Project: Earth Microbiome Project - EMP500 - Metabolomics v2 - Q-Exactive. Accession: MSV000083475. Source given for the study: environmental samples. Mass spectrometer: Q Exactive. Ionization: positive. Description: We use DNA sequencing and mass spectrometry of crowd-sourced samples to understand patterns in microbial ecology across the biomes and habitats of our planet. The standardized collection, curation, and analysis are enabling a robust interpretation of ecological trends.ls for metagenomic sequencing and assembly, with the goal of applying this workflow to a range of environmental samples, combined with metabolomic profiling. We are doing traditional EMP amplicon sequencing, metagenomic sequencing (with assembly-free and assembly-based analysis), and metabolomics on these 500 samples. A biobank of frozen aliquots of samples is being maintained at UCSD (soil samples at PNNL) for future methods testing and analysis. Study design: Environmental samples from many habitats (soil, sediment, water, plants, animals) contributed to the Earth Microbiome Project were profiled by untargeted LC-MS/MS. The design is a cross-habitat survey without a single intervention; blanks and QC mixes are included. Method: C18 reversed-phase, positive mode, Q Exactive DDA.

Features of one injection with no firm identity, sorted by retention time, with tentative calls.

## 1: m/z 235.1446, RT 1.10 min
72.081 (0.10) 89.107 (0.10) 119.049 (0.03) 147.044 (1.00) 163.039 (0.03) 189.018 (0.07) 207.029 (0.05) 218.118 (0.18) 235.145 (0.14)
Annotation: [M+H]+ of C13H18N2O2; best candidate, uncertain: Coumaroyl putrescin, NCCCCNC(=O)C=Cc1ccc(O)cc1.
Chance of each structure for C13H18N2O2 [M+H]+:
Coumaroyl putrescin, NCCCCNC(=O)C=Cc1ccc(O)cc1, p=58%
not listed, p=42%
Annotated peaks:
72.081 C4H10N+
89.107 C4H13N2+
147.044 C9H7O2+ loss of C4H12N2
218.118 C13H16NO2+ loss of NH3
235.145 C13H19N2O2+ (precursor)

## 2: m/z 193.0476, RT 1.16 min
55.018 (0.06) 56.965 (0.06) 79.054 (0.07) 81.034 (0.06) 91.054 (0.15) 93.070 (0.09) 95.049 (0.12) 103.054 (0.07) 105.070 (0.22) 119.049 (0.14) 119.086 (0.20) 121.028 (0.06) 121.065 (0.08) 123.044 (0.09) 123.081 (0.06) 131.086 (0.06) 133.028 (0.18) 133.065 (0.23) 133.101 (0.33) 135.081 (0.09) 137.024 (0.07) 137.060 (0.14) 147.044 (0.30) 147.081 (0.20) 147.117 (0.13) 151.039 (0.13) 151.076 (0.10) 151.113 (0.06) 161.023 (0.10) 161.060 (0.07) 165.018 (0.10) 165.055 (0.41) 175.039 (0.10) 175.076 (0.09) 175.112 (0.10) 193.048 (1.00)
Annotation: Best ion formula, uncertain: C8H10NaO4+. Another ion of the same compound would help confirm this.

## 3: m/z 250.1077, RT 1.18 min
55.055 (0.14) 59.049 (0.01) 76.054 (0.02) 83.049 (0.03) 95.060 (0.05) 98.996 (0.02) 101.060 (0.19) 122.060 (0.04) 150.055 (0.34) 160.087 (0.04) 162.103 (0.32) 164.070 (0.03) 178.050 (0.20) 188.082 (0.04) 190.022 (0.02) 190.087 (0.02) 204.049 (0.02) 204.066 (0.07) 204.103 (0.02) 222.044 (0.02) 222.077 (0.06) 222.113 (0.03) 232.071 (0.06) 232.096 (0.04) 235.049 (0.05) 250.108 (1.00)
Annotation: Best ion formula, uncertain: C13H16NO4+.
Annotated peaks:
55.055 C4H7+
59.049 C3H7O+
83.049 C5H7O+
101.060 C5H9O2+
122.060 C7H8NO+
150.055 C8H8NO2+
164.070 C9H10NO2+ loss of C4H6O2
178.050 C9H8NO3+ loss of C4H8O
190.087 C11H12NO2+ loss of C2H4O2
204.066 C11H10NO3+ loss of C2H6O
222.077 C11H12NO4+ loss of C2H4
222.113 C12H16NO3+ loss of CO
232.096 C13H14NO3+ loss of H2O
250.108 C13H16NO4+ (precursor)

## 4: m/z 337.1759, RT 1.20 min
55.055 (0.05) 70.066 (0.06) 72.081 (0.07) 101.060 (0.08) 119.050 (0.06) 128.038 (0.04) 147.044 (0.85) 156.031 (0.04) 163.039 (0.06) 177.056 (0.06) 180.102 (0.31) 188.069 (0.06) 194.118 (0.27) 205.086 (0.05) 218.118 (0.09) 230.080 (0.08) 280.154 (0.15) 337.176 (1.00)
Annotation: Best ion formula, uncertain: C17H25N2O5+. Another ion of the same compound would help confirm this.
Annotated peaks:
55.055 C4H7+
70.066 C4H8N+
72.081 C4H10N+
101.060 C5H9O2+
119.050 C8H7O+
147.044 C9H7O2+
163.039 C9H7O3+
180.102 C10H14NO2+
194.118 C11H16NO2+
205.086 C12H13O3+
218.118 C13H16NO2+
280.154 C15H22NO4+ loss of C2H3NO
337.176 C17H25N2O5+ (precursor)

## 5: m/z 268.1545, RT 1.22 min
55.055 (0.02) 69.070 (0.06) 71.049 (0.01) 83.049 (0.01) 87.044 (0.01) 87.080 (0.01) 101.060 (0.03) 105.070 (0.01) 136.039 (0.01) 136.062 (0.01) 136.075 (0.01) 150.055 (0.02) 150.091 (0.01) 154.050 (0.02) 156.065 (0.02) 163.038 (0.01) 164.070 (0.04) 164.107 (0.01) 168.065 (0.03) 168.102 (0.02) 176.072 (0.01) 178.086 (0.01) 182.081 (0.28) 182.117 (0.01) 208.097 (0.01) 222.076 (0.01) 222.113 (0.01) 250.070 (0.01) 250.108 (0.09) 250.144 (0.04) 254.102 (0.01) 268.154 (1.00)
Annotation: C14H22NO4+; most likely C14H21NO4 as [M+H]+. No structure assigned.
Annotated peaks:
55.055 C4H7+
69.070 C5H9+
87.044 C4H7O2+
101.060 C5H9O2+
150.055 C8H8NO2+
154.050 C7H8NO3+
156.065 C7H10NO3+
164.070 C9H10NO2+
168.065 C8H10NO3+
168.102 C9H14NO2+
182.081 C9H12NO3+ loss of C5H10O
250.144 C14H20NO3+ loss of H2O
268.154 C14H22NO4+ (precursor)

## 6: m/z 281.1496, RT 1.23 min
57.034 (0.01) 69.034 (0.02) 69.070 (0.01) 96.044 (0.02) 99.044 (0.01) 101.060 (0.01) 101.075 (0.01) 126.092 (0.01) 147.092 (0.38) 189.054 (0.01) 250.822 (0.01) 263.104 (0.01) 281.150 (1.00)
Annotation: Best ion formula, uncertain: C14H21N2O4+.
Annotated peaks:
96.044 C5H6NO+
147.092 C9H11N2+
281.150 C14H21N2O4+ (precursor)

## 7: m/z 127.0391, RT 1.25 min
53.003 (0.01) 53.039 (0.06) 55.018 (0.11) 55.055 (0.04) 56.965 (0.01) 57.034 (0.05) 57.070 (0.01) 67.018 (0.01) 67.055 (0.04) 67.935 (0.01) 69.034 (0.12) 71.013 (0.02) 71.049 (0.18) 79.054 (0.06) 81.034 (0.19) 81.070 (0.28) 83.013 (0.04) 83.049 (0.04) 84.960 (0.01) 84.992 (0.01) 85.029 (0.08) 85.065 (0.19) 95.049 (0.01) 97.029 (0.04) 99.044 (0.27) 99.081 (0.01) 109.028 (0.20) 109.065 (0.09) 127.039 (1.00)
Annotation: Ion formula C6H7O3+; adduct and structure open.
Annotated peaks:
53.039 C4H5+ loss of C2H2O3
55.018 C3H3O+ loss of C3H4O2
55.055 C4H7+ loss of C2O3
57.034 C3H5O+ loss of C3H2O2
69.034 C4H5O+ loss of C2H2O2
71.013 C3H3O2+ loss of C3H4O
71.049 C4H7O+ loss of C2O2
81.034 C5H5O+ loss of CH2O2
83.013 C4H3O2+ loss of C2H4O
83.049 C5H7O+ loss of CO2
85.029 C4H5O2+ loss of C2H2O
97.029 C5H5O2+ loss of CH2O
99.044 C5H7O2+ loss of CO
109.028 C6H5O2+ loss of H2O
127.039 C6H7O3+ (precursor)

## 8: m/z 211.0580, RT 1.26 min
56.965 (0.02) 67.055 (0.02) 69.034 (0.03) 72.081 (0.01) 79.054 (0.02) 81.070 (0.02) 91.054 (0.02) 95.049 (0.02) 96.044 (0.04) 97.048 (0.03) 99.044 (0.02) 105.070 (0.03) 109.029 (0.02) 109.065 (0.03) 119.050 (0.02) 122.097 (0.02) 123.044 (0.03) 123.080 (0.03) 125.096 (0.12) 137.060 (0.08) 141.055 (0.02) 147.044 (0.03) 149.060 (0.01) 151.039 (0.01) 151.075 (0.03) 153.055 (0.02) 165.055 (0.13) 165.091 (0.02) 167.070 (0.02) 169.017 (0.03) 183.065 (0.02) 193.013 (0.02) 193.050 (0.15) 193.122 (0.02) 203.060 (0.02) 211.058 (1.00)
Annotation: Fragments with one fitting formula: 141.055 C7H9O3+, 123.080 C8H11O+, 123.044 C7H7O2+, 109.065 C7H9O+, 99.044 C5H7O2+, 95.049 C6H7O+, 91.054 C7H7+, 81.070 C6H9+, 79.054 C6H7+, 69.034 C4H5O+, 67.055 C5H7+.

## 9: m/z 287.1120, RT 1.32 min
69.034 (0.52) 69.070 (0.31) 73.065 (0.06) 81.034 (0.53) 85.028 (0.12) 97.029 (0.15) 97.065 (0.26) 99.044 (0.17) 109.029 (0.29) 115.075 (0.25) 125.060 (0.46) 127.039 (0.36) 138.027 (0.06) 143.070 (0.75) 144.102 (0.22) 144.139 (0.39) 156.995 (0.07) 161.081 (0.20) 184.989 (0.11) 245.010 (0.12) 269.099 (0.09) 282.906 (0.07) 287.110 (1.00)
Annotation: Losses from the precursor: C6H10O5 to 125.060. Fragments with one fitting formula: 161.081 C7H13O4+, 144.102 C7H14NO2+, 143.070 C7H11O3+, 127.039 C6H7O3+, 125.060 C7H9O2+, 115.075 C6H11O2+, 109.029 C6H5O2+, 99.044 C5H7O2+, 97.065 C6H9O+, 97.029 C5H5O2+, 85.028 C4H5O2+, 81.034 C5H5O+, 73.065 C4H9O+, 69.070 C5H9+, 69.034 C4H5O+.

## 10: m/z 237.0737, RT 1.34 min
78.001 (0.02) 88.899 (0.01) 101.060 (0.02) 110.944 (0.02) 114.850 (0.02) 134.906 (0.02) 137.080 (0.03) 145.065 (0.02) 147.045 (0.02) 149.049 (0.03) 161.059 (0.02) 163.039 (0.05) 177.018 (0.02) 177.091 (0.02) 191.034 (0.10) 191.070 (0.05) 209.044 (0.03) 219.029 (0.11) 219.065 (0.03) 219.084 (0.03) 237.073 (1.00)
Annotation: Best ion formula, uncertain: C10H14NaO5+. Another ion of the same compound would help confirm this.

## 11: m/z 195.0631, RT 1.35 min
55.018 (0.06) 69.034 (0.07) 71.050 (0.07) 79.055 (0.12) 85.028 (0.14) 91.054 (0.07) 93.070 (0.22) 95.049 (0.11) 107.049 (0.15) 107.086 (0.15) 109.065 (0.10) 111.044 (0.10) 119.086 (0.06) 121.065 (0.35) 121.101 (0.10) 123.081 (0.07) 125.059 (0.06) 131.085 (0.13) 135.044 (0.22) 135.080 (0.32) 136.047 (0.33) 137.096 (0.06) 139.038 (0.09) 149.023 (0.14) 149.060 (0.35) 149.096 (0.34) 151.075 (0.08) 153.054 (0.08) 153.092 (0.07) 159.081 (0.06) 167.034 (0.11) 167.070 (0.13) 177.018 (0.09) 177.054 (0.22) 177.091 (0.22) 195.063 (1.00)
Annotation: Ion formula C8H12NaO4+; adduct and structure open. Another ion of the same compound would help confirm this.

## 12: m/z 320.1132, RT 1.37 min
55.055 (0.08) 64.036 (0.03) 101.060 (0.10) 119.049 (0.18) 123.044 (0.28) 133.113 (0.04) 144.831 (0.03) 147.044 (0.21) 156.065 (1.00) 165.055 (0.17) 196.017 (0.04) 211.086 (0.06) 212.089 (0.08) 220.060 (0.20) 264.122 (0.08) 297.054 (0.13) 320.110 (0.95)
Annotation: Formula candidates: C16H18NO6+, score 0.85. Top candidate: [M+H]+ of C16H17NO6. Under C16H18NO6+: peaks explained: 264.122 C14H18NO4+, 220.060 C11H10NO4+, 165.055 C9H9O3+, 156.065 C7H10NO3+, 147.044 C9H7O2+, 123.044 C7H7O2+, 119.049 C8H7O+, 101.060 C5H9O2+, 55.055 C4H7+.

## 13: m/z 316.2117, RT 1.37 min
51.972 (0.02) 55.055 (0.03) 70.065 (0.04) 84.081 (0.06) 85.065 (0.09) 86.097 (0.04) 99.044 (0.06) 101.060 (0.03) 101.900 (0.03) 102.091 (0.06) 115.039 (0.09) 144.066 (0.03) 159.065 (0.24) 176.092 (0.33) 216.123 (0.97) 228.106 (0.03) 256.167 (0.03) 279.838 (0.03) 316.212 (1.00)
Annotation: [M+H]+ of C16H29NO5; best candidate, uncertain: COC(=O)CCC(=O)OCCN1C(C)(C)CC(O)CC1(C)C.
Chance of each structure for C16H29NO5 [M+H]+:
COC(=O)CCC(=O)OCCN1C(C)(C)CC(O)CC1(C)C, p=64%
C=C(CC(=O)OC)OOCCN1C(C)(C)CC(O)CC1(C)C, p=6%
COC(=O)CCC(=O)OCCN1C(C)(C)CCC(O)C1(C)C, p=3%
not listed, p=27%
Annotated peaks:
70.065 C4H8N+
84.081 C5H10N+
85.065 C5H9O+
86.097 C5H12N+
99.044 C5H7O2+
102.091 C5H12NO+
115.039 C5H7O3+
159.065 C7H11O4+
176.092 C7H14NO4+
216.123 C10H18NO4+
316.212 C16H30NO5+ (precursor)

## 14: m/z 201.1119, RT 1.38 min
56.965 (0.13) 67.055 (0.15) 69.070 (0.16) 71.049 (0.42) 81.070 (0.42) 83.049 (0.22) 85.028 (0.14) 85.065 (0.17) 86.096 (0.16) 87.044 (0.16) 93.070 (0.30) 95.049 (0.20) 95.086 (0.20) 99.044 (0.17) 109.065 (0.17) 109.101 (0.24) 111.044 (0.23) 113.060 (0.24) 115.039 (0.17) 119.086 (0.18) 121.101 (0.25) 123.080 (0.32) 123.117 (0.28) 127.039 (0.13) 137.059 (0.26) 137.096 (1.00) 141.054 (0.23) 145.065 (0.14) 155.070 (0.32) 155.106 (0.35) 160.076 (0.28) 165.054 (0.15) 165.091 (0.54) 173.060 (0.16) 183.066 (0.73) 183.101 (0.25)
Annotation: Losses from the precursor: 2 H2O to 165.091, CH2O2 to 155.106, C2H6O to 155.070, CH2O2 + H2O to 137.096. Fragments with one fitting formula: 155.106 C9H15O2+, 155.070 C8H11O3+, 137.096 C9H13O+, 127.039 C6H7O3+, 123.117 C9H15+, 123.080 C8H11O+, 115.039 C5H7O3+, 113.060 C6H9O2+, 111.044 C6H7O2+, 109.101 C8H13+, 109.065 C7H9O+, 99.044 C5H7O2+, 95.086 C7H11+, 95.049 C6H7O+, 93.070 C7H9+, 87.044 C4H7O2+, 85.065 C5H9O+, 85.028 C4H5O2+, 83.049 C5H7O+, 81.070 C6H9+, 71.049 C4H7O+, 69.070 C5H9+, 67.055 C5H7+.

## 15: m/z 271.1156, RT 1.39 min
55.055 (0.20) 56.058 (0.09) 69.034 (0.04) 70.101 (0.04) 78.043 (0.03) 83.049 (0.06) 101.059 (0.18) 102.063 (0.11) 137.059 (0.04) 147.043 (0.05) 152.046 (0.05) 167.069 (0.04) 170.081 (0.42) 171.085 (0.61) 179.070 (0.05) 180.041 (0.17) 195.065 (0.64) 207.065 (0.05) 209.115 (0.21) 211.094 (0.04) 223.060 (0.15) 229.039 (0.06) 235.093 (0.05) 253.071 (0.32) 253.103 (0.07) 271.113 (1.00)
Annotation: Fragments with one fitting formula: 101.059 C5H9O2+, 83.049 C5H7O+, 69.034 C4H5O+.
